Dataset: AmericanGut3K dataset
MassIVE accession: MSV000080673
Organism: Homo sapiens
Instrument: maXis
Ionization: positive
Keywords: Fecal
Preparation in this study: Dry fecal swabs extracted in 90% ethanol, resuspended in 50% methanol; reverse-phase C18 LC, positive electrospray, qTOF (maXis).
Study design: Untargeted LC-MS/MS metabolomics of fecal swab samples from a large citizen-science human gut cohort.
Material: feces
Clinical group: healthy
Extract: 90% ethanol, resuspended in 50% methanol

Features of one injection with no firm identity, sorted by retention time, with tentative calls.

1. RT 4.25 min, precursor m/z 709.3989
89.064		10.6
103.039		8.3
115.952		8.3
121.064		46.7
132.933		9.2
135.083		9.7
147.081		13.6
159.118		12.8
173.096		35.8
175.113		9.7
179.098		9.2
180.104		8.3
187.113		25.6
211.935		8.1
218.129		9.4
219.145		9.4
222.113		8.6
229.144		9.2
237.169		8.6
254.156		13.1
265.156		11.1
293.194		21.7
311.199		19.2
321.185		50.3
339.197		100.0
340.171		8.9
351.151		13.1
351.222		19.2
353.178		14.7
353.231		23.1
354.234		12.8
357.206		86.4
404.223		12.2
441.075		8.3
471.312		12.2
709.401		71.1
Likely formula C32H62O15 ([M+Na]+, ion C32H62NaO15+). Another ion of the same compound would help confirm this. (p = 0.71).
Peak assignments: 103.039 C4H7O3+ | 121.064 C8H9O+ | 147.081 C10H11O+ | 159.118 C12H15+ | 173.096 C12H13O+ | 175.113 C12H15O+ | 187.113 C13H15O+ | 229.144 C12H21O4+ | 353.178 C22H25O4+ | 353.231 C18H34NaO5+ | 709.401 C32H62NaO15+ precursor

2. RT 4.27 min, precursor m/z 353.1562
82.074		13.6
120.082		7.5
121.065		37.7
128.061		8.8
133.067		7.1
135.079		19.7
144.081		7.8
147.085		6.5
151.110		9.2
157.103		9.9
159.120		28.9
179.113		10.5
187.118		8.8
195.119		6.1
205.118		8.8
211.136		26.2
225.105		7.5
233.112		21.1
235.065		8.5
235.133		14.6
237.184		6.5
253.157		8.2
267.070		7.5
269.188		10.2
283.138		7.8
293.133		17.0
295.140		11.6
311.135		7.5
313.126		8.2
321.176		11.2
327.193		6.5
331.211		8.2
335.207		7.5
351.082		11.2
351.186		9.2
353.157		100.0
Fragments with one fitting formula: 157.103 C12H13+, 144.081 C10H10N+, 120.082 C8H10N+. Possible markers: 120.082 (phenylalanine immonium).

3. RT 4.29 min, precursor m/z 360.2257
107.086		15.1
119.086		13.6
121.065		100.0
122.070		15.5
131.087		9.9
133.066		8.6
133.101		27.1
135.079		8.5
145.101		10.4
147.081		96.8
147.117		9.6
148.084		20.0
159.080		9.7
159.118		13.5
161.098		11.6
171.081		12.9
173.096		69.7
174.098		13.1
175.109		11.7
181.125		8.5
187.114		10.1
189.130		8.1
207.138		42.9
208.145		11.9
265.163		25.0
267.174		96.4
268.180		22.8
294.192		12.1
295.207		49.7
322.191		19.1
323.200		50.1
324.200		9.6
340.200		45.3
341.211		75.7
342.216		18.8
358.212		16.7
Tentative formulas, best first: C20H30N3O3+ (score 0.15, explains 83%). Fragments with one fitting formula: 159.118 C12H15+, 147.117 C11H15+, 145.101 C11H13+, 133.101 C10H13+, 131.087 C10H11+, 119.086 C9H11+, 107.086 C8H11+.

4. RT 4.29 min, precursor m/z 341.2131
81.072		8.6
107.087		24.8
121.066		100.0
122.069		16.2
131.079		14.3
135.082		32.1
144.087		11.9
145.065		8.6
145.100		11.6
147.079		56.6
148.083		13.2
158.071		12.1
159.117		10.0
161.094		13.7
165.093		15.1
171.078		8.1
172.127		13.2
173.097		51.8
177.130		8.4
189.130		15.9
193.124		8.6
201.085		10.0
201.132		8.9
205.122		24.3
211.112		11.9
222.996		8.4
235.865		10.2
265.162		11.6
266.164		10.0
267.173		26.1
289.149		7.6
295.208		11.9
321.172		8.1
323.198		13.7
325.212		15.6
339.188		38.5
Ion formula C22H29O3+; adduct and structure open. This scan alone may not settle the call.

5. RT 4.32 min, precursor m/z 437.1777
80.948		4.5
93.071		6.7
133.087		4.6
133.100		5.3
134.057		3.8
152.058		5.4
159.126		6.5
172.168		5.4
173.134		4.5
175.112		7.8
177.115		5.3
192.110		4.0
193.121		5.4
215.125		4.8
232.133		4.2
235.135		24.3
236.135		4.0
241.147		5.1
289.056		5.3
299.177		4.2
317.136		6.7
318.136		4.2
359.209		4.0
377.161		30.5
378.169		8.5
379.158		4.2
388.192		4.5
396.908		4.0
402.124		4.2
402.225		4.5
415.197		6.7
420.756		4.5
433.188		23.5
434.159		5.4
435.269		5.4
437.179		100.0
Ion formula probably C20H30NaO9+.

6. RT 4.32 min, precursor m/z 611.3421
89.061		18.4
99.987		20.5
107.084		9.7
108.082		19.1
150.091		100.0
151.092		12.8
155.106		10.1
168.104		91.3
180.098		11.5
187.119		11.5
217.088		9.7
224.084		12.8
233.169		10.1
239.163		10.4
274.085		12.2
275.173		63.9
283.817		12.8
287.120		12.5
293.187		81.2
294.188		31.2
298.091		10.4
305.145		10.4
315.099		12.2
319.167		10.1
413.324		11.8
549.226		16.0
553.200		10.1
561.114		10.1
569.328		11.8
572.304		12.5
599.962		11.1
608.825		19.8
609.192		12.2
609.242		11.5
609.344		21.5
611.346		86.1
Likely formula C33H46N4O7 ([M+H]+, ion C33H47N4O7+). This scan alone may not settle the call. (p = 0.75).
Peak assignments: 108.082 C7H10N+ | 150.091 C9H12NO+ | 180.098 C5H14N3O4+ | 187.119 C7H15N4O2+ | 217.088 C13H13O3+ | 224.084 C13H10N3O+ | 239.163 C12H21N3O2+• | 275.173 C11H23N4O4+ | 287.120 C19H15N2O+ | 293.187 C16H25N2O3+ | 298.091 C11H14N4O6+• | 305.145 C11H21N4O6+ | 315.099 C16H15N2O5+ | 319.167 C17H23N2O4+ | 413.324 C31H41+ | 569.328 C32H45N2O7+ (CH2N2 lost)

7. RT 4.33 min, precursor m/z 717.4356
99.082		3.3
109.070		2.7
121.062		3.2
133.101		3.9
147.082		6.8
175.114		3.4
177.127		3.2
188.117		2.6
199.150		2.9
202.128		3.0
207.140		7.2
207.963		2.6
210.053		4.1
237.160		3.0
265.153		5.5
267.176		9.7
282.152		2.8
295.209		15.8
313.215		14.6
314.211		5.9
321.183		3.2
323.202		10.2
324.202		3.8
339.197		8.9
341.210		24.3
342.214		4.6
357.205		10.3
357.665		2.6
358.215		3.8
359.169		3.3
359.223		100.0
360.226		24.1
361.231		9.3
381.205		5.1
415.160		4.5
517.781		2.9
Ion formula probably C44H61O8+. (p = 0.54).
Peak assignments: 147.082 C10H11O+ | 207.140 C13H19O2+ | 267.176 C19H23O+ | 295.209 C21H27O+ | 323.202 C22H27O2+ | 339.197 C22H27O3+ | 341.210 C22H29O3+ | 357.205 C22H29O4+ | 359.223 C22H31O4+ | 381.205 C24H29O4+

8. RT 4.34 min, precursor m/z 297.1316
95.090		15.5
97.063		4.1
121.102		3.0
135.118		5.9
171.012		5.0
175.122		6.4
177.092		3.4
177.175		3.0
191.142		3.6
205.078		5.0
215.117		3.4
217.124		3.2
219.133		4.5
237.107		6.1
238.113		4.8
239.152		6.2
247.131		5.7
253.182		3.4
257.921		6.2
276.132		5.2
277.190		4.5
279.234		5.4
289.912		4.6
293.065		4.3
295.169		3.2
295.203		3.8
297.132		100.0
Ion formula C13H22NaO6+; adduct and structure open. This scan alone may not settle the call.

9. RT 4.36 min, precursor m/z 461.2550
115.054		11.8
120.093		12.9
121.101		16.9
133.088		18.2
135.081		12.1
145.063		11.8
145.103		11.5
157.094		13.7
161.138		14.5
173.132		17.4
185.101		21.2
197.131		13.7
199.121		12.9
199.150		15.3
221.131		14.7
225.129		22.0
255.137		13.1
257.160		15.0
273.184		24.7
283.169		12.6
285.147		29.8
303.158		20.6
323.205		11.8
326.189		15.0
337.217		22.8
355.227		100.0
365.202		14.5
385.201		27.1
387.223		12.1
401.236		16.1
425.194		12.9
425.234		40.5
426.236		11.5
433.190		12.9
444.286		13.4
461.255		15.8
Ion formula probably C26H37O7+. This scan alone may not settle the call.

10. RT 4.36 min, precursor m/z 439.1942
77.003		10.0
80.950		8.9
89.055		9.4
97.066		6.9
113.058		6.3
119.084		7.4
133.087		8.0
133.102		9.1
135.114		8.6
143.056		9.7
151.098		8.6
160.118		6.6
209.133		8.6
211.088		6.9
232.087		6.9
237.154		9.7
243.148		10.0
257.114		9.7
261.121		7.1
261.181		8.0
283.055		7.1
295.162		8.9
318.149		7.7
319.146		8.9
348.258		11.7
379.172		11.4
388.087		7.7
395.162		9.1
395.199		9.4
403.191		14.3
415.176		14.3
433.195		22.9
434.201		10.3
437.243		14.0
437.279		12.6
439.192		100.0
Ion formula probably C20H32NaO9+. This scan alone may not settle the call.

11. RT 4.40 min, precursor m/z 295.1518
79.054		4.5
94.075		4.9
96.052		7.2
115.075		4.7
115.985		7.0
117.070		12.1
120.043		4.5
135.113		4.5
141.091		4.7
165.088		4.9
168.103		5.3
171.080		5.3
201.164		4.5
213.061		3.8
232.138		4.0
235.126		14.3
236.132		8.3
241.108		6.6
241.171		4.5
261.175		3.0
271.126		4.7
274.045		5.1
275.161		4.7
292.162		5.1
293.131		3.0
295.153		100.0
Ion formula probably C14H24NaO5+. This scan alone may not settle the call.

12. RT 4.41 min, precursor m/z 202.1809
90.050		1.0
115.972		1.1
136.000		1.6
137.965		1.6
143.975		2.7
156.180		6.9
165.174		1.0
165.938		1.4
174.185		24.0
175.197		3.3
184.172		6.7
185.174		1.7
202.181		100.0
Likely formula C11H23NO2 ([M+H]+, ion C11H24NO2+). This scan alone may not settle the call. (p = 0.80).
Peak assignments: 174.185 C10H24NO+ (CO lost) | 202.181 C11H24NO2+ precursor

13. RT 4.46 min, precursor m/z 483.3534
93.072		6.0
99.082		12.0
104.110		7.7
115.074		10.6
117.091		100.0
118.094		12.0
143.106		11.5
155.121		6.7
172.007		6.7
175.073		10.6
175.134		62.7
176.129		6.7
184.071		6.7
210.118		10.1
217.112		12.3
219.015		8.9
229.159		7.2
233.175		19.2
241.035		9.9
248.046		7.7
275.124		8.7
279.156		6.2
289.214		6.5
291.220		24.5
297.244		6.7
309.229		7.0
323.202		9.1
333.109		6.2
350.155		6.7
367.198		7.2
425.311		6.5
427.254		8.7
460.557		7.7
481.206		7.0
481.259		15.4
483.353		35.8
Likely PPG (8), CC(O)COC(C)COC(C)COC(C)COC(C)COC(C)COC(C)COC(C)CO (C24H50O9, [M+H]+). Likely class: Organooxygen compounds. (p = 0.85).
Peak assignments: 99.082 C6H11O+ | 117.091 C6H13O2+ | 143.106 C8H15O2+ | 175.134 C9H19O3+ | 229.159 C16H21O+ | 233.175 C12H25O4+ | 309.229 C15H33O6+ | 425.311 C21H45O8+ (C3H6O lost) | 483.353 C24H51O9+ precursor
Chance of each structure for C24H50O9 [M+H]+: PPG (8), CC(O)COC(C)COC(C)COC(C)COC(C)COC(C)COC(C)COC(C)CO: 0.85 | CC(O)COC(C)COC(C)COC(C)COCC(C)OCC(C)OCC(C)OCC(C)O: 0.04 | not listed: 0.11

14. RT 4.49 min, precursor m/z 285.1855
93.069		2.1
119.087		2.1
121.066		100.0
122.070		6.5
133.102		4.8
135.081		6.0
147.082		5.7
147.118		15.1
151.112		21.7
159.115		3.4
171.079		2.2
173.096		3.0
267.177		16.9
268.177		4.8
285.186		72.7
Likely Androsta-1,4-Dien-3,17-Dione, CC12C=CC(=O)C=C1CCC1C2CCC2(C)C(=O)CCC12 (C19H24O2, [M+H]+). Likely class: Steroids and steroid derivatives. (p = 0.76).
Peak assignments: 121.066 C8H9O+ | 133.102 C10H13+ | 135.081 C9H11O+ | 147.082 C10H11O+ | 147.118 C11H15+ | 151.112 C10H15O+ | 267.177 C19H23O+ (H2O lost) | 285.186 C19H25O2+ precursor
Chance of each structure for C19H24O2 [M+H]+: Androsta-1,4-Dien-3,17-Dione, CC12C=CC(=O)C=C1CCC1C2CCC2(C)C(=O)CCC12: 0.76 | CC12CCC3C(CCC4=CC(=O)C=CC43C)C1CC(=O)C2: 0.10 | not listed: 0.14

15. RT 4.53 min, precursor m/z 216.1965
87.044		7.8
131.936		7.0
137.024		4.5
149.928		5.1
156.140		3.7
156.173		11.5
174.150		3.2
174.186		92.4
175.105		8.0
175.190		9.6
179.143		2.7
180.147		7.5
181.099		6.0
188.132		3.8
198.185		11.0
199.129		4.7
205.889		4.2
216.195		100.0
Likely formula C12H25NO2 ([M+H]+, ion C12H26NO2+). This scan alone may not settle the call. (p = 0.88).
Peak assignments: 87.044 C4H7O2+ | 174.186 C10H24NO+ (C2H2O lost) | 198.185 C12H24NO+ (H2O lost) | 216.195 C12H26NO2+ precursor
Chance of each structure for C12H25NO2 [M+H]+: CC(=O)NCCCCCCCCCCO (in silico): 0.12 | CCCCCCCCN(CCO)C(C)=O (in silico): 0.03 | not listed: 0.85

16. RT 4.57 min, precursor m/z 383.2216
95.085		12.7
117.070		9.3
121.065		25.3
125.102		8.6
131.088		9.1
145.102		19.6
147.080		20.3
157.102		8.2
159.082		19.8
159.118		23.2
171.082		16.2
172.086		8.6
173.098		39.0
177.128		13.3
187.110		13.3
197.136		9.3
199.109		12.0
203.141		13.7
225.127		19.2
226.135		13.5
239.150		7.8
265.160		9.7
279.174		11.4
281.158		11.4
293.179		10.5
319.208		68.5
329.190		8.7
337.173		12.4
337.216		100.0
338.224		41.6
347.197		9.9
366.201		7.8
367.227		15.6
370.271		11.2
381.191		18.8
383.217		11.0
Likely formula C24H30O4 ([M+H]+, ion C24H31O4+). (p = 0.82).
Peak assignments: 95.085 C7H11+ | 117.070 C9H9+ | 121.065 C8H9O+ | 145.102 C11H13+ | 157.102 C12H13+ | 159.118 C12H15+ | 173.098 C12H13O+ | 177.128 C12H17O+ | 225.127 C16H17O+ | 226.135 C16H18O+• | 265.160 C19H21O+ | 279.174 C20H23O+ | 319.208 C23H27O+ (CH2O2 + H2O lost) | 329.190 C24H25O+ (3 H2O lost) | 337.216 C23H29O2+ (CH2O2 lost) | 338.224 C23H30O2+•
Chance of each structure for C24H30O4 [M+H]+: CC(C=CC(=O)O)C1CCC2C3CCC4=CC(=O)C=CC4(C)C3CC(=O)C12C (in silico): 0.12 | CC(=O)C1(CCC(=O)O)CCC2C3CCC4=CC(=O)C=CC4(C)C3=CCC21C: 0.04 | CC1CC2C3CCC4=CC(=O)C=CC4(C)C3=CCC2(C)C1C(=O)CCC(=O)O: 0.04 | not listed: 0.80
